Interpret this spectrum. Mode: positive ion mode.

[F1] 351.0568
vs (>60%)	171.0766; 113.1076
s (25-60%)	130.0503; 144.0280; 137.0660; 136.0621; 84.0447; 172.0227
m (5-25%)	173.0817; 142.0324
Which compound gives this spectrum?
Unknown. RT 0.7 min.

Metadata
Organism: Mus musculus
MS platform: Q Exactive
Preparation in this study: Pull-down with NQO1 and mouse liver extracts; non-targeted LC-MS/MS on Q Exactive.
Sample: material: liver extract
Data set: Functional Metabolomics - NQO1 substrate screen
